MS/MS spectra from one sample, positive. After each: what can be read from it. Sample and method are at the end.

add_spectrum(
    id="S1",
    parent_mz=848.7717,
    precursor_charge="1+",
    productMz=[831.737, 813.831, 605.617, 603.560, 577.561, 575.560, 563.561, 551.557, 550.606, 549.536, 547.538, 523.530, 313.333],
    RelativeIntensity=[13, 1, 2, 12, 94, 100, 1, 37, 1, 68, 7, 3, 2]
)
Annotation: Tentative composition C53H102NO6+. A better scan would help confirm this. RT 27.9 min.

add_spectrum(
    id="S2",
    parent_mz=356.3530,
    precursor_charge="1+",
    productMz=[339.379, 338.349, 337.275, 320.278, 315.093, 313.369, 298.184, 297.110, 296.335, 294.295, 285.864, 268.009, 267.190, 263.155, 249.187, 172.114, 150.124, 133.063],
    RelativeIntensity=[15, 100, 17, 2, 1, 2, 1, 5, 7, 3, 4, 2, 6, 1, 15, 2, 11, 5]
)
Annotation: Tentative composition C22H46NO2+. Some main peaks are unassigned, so the spectrum may be mixed. RT 27.3 min.

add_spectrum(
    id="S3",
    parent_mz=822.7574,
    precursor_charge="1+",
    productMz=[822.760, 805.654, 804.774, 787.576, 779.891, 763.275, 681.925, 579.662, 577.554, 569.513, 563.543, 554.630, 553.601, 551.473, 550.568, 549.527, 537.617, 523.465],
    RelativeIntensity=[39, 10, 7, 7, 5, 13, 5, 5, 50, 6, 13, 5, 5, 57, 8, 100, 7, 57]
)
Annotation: Tentative composition C51H100NO6+. RT 28.5 min.

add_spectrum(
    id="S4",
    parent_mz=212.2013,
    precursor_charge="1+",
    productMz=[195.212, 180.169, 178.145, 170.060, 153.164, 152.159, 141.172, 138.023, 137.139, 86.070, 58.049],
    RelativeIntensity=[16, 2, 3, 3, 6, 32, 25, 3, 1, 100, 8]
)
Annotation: Tentative composition C13H26NO+. Some main peaks are unassigned, so the spectrum may be mixed. RT 27.4 min.

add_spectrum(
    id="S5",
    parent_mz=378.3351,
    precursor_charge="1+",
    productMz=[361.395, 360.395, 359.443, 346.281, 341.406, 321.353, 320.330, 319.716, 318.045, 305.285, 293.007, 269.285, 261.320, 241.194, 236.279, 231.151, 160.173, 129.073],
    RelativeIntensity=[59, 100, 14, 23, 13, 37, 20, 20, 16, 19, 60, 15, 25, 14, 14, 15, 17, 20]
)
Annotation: Ion formula C22H45NNaO2+; adduct and structure open. Another ion of the same compound would help confirm this. Some main peaks are unassigned, so the spectrum may be mixed. RT 27.0 min.

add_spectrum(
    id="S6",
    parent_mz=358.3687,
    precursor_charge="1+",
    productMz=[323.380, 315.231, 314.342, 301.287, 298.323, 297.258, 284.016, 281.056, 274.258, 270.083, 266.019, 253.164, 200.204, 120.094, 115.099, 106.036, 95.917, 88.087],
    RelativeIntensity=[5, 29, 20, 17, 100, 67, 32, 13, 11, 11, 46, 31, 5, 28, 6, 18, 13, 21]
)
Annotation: Ion formula C22H48NO2+; adduct and structure open. RT 28.4 min.

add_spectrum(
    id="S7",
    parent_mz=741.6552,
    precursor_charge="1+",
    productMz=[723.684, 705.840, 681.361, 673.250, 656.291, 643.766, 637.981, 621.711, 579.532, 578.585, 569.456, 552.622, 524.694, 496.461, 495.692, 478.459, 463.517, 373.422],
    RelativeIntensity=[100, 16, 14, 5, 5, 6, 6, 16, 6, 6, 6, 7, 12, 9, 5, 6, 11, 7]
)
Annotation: Tentative composition C44H89N2O4S+. Another ion of the same compound would help confirm this. RT 27.2 min.

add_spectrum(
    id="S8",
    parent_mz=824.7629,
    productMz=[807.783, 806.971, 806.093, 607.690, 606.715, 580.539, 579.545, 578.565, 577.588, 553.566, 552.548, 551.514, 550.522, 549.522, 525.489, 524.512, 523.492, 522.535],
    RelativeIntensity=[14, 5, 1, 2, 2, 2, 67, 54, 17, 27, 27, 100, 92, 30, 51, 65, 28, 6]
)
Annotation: Tentative composition C51H100NO6+. The selected precursor is its M+2 isotope peak. RT 27.8 min.

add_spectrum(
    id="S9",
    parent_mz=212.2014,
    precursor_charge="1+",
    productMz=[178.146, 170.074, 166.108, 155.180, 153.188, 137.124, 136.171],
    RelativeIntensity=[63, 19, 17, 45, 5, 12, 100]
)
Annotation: Tentative composition C13H26NO+. Some main peaks are unassigned, so the spectrum may be mixed. RT 27.7 min.

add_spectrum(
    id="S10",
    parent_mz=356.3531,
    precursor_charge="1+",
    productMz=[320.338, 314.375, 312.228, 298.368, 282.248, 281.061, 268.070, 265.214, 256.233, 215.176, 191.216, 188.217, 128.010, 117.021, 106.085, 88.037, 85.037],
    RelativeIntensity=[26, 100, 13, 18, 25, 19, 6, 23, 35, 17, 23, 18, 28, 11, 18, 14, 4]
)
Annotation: Tentative composition C22H46NO2+. RT 28.1 min.

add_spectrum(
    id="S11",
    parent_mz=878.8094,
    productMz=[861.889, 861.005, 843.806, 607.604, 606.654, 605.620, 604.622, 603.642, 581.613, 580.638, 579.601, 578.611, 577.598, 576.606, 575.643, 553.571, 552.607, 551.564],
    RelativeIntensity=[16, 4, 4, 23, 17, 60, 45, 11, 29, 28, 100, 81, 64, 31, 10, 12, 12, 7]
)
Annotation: Tentative composition C55H106NO6+. The selected precursor is its M+2 isotope peak. RT 28.4 min.

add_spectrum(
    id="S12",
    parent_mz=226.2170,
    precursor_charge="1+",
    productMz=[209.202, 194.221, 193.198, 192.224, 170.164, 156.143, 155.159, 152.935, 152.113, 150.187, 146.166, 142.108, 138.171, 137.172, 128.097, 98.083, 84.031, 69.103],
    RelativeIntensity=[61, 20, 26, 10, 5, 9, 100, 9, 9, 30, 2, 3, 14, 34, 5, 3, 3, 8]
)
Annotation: Tentative composition C14H28NO+. A better scan would help confirm this. Some main peaks are unassigned, so the spectrum may be mixed. RT 27.4 min.

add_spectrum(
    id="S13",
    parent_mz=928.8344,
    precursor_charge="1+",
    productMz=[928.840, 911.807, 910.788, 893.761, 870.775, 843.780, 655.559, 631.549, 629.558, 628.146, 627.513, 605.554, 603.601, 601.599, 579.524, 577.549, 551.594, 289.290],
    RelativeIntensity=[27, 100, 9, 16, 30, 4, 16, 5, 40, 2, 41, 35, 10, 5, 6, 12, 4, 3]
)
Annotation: Tentative composition C59H110NO6+. RT 28.4 min.

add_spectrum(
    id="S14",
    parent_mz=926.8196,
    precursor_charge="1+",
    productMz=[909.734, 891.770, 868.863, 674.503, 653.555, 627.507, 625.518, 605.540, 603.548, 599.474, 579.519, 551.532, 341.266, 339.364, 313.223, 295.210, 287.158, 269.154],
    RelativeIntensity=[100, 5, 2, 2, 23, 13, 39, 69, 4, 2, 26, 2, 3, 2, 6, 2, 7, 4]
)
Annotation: Ion formula C59H108NO6+; adduct and structure open. RT 28.2 min.

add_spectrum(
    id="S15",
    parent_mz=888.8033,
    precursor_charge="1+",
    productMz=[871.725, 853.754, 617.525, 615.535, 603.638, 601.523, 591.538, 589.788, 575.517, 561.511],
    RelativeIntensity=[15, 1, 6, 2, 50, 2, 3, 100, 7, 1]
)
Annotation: Tentative composition C56H106NO6+. A better scan would help confirm this. Some main peaks are unassigned, so the spectrum may be mixed. RT 28.0 min.

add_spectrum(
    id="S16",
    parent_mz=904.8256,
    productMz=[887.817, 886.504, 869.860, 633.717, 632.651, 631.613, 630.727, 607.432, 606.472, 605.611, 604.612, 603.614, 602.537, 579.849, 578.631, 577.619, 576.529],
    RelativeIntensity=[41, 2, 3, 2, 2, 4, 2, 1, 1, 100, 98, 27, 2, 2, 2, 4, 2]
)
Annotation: Ion formula C57H108NO6+; adduct and structure open. The selected precursor is its M+2 isotope peak. RT 28.3 min.

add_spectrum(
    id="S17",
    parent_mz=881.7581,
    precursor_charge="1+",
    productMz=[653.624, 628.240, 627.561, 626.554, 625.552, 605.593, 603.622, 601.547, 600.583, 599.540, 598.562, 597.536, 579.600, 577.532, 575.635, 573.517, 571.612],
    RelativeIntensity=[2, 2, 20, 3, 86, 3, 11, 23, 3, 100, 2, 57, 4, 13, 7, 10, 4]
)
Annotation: Ion formula C55H102NaO6+; adduct and structure open. A better scan would help confirm this. RT 28.4 min.

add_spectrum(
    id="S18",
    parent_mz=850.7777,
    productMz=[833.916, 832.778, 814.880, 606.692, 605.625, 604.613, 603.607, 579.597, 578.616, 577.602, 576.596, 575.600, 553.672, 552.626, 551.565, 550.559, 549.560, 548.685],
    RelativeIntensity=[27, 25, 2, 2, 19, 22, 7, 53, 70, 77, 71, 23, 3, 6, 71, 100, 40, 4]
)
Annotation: Tentative composition C53H102NO6+. The selected precursor is its M+2 isotope peak. Estimated probability 0.54. RT 27.8 min.

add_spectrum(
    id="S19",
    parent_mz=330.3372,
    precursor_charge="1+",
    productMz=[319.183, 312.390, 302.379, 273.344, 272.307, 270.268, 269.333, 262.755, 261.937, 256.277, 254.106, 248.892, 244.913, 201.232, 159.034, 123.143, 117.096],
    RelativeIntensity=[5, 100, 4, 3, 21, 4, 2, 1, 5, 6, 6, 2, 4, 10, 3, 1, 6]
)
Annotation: Tentative composition C20H44NO2+. Some main peaks are unassigned, so the spectrum may be mixed. RT 27.4 min.

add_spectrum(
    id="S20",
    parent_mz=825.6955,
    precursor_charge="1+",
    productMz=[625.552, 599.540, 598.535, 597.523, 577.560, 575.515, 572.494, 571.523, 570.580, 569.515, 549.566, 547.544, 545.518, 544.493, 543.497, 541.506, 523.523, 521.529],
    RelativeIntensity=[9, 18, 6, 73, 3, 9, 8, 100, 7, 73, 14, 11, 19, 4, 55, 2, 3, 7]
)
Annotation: Tentative composition C51H94NaO6+. A better scan would help confirm this. RT 27.4 min.

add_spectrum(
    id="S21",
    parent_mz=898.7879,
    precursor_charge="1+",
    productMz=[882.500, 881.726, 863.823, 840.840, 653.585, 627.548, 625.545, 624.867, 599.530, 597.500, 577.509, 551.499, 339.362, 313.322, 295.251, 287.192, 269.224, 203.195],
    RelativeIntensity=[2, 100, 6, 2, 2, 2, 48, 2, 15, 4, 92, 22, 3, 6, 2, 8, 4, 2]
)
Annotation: Tentative composition C57H104NO6+. Likely class: Glycerolipids. Estimated probability 0.81. RT 27.7 min.
Fragment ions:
  577.509 = C36H67NO4+•
  599.530 = C39H69NO3+•
  625.545 = C41H71NO3+•

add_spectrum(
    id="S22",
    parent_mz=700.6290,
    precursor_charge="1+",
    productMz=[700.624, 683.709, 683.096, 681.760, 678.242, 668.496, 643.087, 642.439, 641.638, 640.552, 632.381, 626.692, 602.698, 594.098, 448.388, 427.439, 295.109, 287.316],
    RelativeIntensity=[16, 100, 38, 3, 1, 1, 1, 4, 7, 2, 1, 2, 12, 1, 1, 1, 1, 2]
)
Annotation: Tentative composition C42H86NO4S+. A better scan would help confirm this. Some main peaks are unassigned, so the spectrum may be mixed. RT 27.2 min.

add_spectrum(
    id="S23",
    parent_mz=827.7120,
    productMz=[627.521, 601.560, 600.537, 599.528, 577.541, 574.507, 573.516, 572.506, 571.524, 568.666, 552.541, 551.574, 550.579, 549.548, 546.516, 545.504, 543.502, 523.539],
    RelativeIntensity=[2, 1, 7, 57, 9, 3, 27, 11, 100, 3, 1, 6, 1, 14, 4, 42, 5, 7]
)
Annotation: Ion formula C51H96NaO6+; adduct and structure open. A better scan would help confirm this. RT 27.9 min.

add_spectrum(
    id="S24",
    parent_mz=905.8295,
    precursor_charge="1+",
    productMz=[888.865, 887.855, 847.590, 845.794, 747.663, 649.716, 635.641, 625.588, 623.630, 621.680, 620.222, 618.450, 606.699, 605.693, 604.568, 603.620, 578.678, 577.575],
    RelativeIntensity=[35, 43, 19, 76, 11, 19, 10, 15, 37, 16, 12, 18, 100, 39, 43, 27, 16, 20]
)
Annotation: Tentative composition C56H109N2O6+. Another ion of the same compound would help confirm this. RT 28.5 min.

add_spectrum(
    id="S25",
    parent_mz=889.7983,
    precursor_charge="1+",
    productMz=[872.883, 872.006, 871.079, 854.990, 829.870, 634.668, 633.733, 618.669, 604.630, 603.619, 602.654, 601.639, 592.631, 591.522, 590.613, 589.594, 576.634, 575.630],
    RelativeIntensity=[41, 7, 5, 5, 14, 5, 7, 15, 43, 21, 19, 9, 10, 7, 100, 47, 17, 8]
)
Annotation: Tentative composition C55H105N2O6+. Another ion of the same compound would help confirm this. Estimated probability 0.64. RT 27.9 min.
Fragment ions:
  589.594 = C40H77O2+
  601.639 = C41H81N2+
  603.619 = C40H79N2O+

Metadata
Species: Homo sapiens
MS platform: LTQ Orbitrap Velos
Preparation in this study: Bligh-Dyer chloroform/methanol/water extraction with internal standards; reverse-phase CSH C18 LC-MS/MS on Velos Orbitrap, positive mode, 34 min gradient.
Treatment: GFP plasmid
Time: 48 h
Strain: HEK293T
Material: cells
Data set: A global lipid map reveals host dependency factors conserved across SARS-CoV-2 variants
